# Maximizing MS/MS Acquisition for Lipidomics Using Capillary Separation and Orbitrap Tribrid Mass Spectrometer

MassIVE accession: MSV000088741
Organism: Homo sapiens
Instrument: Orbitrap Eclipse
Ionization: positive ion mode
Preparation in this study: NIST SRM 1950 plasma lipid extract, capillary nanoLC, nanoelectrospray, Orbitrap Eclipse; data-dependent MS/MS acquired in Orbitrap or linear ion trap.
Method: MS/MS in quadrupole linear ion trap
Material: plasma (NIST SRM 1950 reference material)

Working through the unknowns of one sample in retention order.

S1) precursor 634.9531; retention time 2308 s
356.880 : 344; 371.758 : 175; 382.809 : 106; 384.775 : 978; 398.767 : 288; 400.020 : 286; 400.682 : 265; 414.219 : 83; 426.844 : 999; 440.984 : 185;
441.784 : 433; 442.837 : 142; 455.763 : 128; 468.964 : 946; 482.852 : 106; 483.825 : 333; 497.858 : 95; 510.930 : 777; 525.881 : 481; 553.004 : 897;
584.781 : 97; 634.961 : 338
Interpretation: Likely inorganic or metal-containing ion. (p = 0.65)

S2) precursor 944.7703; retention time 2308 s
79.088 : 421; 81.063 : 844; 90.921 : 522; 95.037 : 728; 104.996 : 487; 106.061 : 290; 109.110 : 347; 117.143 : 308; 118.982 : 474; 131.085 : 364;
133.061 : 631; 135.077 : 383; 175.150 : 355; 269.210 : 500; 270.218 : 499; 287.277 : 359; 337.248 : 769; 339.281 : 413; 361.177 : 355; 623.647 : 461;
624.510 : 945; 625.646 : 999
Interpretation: Composition C61H102NO6+; not identified further.

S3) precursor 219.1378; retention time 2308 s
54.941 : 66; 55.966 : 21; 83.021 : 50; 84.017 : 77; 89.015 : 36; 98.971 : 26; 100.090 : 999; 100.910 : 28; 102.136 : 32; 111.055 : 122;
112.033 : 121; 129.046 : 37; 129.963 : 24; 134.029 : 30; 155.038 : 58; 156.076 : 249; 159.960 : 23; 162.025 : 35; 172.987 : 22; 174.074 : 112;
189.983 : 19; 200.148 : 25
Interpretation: Formula: undetermined. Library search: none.

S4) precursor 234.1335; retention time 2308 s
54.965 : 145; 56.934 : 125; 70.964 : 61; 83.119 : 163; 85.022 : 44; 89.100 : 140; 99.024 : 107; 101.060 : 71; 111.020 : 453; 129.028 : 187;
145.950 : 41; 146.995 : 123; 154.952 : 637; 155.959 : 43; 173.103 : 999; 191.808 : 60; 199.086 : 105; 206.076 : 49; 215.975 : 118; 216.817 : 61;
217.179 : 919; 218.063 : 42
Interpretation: Formula: undetermined. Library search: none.

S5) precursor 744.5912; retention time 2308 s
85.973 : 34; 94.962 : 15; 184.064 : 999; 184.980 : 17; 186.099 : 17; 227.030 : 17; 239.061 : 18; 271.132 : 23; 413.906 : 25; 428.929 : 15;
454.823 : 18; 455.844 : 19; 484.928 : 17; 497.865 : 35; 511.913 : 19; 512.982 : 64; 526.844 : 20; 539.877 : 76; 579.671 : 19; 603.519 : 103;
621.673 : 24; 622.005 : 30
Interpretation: Best ion formula, uncertain: C42H83NO7P+. Likely class: Glycerophospholipids. (p = 0.54)

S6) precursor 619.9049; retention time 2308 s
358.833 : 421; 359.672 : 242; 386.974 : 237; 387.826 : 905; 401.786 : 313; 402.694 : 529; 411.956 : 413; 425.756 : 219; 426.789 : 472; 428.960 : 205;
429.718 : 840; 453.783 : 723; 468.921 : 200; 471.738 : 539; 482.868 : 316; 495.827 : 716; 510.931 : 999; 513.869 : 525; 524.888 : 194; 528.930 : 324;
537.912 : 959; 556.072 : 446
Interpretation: Likely inorganic or metal-containing ion. (p = 0.65)

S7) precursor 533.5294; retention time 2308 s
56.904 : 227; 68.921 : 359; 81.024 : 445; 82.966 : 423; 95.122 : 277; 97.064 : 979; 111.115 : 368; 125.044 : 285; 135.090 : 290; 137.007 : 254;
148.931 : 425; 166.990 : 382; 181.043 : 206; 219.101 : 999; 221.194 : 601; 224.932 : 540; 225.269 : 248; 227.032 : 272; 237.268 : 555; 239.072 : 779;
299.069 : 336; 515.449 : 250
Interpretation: Best ion formula, uncertain: C36H69O2+. Some main peaks are unassigned, so the spectrum may be mixed.

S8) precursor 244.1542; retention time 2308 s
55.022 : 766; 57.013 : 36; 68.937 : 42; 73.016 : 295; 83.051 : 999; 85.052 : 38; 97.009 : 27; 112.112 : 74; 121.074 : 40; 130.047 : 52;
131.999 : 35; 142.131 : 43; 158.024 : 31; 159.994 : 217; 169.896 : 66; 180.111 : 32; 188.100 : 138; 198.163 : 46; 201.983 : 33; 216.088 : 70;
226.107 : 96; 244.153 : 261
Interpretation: Best ion formula, uncertain: C12H22NO4+. Some main peaks are unassigned, so the spectrum may be mixed.

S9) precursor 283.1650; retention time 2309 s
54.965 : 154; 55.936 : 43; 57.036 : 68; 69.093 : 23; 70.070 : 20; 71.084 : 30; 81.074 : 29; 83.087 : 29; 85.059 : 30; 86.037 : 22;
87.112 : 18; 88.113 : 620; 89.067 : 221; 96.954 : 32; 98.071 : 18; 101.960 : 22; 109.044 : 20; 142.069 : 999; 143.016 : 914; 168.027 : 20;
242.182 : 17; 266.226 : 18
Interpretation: Best ion formula, uncertain: C14H23N2O4+. This scan alone may not settle the call. Some main peaks are unassigned, so the spectrum may be mixed.

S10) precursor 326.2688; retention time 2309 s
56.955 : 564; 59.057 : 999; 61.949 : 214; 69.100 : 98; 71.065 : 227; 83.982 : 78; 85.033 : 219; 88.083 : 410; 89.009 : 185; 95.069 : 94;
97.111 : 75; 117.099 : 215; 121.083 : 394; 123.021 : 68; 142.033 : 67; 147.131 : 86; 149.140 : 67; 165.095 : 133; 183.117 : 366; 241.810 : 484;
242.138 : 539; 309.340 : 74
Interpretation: Best ion formula, uncertain: C19H36NO3+. Some main peaks are unassigned, so the spectrum may be mixed.

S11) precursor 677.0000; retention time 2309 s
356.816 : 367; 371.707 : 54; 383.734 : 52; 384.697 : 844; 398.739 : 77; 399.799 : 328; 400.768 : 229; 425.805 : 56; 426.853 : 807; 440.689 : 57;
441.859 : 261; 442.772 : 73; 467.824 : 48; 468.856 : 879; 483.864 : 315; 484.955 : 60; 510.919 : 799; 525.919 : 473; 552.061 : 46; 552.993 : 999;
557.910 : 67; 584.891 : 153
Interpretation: Likely inorganic or metal-containing ion. (p = 0.65)

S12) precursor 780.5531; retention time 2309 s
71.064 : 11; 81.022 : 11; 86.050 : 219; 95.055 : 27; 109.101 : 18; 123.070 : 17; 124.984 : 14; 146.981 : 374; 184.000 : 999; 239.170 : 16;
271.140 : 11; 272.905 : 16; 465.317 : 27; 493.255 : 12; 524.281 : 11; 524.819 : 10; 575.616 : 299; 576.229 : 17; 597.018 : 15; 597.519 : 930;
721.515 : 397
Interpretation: Likely formula C42H80NO8P ([M+Na]+, ion C42H80NNaO8P+). Likely class: Glycerophospholipids. This scan alone may not settle the call. (p = 0.88).
Fragment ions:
  146.981 C2H5NaO4P+
  597.519 C38H70NaO3+
  721.515 C42H74O7P+ (H6NNaO lost)

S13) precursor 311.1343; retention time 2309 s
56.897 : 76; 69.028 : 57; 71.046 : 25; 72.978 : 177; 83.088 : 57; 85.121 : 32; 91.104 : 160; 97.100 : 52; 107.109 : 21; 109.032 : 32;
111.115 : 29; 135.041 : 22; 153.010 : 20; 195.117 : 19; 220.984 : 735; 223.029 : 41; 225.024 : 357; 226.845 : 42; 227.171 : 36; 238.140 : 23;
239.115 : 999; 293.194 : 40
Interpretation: Likely siloxane background ion. This scan alone may not settle the call. (p = 0.93)

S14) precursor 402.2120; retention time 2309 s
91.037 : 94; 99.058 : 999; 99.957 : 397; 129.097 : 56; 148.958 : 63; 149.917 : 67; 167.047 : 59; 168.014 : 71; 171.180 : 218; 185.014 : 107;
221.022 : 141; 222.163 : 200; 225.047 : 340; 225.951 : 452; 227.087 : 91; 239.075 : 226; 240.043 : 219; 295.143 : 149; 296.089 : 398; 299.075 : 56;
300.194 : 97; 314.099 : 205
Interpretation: Likely siloxane background ion. This scan alone may not settle the call. (p = 0.93)

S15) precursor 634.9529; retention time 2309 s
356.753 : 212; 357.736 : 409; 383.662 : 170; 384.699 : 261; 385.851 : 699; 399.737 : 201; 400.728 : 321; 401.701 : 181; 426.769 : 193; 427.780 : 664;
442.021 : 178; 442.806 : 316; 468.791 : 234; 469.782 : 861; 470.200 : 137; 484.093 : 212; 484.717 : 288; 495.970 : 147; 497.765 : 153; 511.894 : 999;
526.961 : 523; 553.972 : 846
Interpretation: Likely inorganic or metal-containing ion. (p = 0.65)

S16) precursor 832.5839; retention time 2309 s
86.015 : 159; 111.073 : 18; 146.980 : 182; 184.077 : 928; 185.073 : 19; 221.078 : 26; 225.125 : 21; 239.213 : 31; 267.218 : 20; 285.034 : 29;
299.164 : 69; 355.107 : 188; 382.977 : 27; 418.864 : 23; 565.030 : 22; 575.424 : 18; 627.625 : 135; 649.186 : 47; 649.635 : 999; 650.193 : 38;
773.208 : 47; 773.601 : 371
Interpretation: Best ion formula, uncertain: C48H83NO8P+.

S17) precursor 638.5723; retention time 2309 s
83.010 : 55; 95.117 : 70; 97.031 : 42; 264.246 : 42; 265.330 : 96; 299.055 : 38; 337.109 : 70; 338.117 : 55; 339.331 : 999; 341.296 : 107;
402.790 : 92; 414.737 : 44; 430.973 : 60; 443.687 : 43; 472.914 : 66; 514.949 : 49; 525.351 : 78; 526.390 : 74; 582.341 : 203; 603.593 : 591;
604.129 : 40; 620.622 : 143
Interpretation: Best ion formula, uncertain: C39H76NO5+. This scan alone may not settle the call. Some main peaks are unassigned, so the spectrum may be mixed.

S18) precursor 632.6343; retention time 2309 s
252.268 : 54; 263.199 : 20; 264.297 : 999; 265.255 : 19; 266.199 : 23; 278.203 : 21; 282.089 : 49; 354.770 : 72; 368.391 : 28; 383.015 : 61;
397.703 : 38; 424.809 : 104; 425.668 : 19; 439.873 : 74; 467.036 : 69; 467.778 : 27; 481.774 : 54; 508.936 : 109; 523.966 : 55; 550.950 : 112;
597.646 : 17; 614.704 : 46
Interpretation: Best ion formula, uncertain: C42H82NO2+. Another ion of the same compound would help confirm this. Some main peaks are unassigned, so the spectrum may be mixed.

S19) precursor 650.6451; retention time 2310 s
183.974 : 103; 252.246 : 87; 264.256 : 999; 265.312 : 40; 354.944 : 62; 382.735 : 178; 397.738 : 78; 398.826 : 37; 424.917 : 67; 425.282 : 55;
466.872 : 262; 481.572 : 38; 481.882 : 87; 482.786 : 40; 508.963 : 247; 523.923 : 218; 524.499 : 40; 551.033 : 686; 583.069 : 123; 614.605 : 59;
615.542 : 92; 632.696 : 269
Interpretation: Best ion formula, uncertain: C42H84NO3+. This scan alone may not settle the call. Some main peaks are unassigned, so the spectrum may be mixed.

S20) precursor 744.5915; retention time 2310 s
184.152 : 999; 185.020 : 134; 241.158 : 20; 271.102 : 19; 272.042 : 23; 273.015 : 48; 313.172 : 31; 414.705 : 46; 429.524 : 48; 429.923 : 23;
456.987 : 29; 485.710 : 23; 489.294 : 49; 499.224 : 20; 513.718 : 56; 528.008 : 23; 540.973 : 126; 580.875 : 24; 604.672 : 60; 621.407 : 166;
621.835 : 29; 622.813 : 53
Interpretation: Best ion formula, uncertain: C42H83NO7P+. Another ion of the same compound would help confirm this. Some main peaks are unassigned, so the spectrum may be mixed.

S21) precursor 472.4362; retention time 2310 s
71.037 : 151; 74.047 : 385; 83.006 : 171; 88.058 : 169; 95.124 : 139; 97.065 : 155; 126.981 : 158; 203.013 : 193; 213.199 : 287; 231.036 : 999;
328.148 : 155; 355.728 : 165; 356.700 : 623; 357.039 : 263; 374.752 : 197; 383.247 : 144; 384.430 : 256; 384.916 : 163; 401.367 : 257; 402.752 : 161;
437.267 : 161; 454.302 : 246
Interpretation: Best ion formula, uncertain: C28H58NO4+. Some main peaks are unassigned, so the spectrum may be mixed.

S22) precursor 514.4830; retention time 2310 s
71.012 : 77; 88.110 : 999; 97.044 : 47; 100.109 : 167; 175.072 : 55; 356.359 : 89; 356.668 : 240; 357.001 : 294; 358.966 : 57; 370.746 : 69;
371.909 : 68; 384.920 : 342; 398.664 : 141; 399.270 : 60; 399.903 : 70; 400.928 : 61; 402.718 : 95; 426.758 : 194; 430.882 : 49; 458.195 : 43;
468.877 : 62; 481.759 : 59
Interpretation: Best ion formula, uncertain: C31H64NO4+. Some main peaks are unassigned, so the spectrum may be mixed.
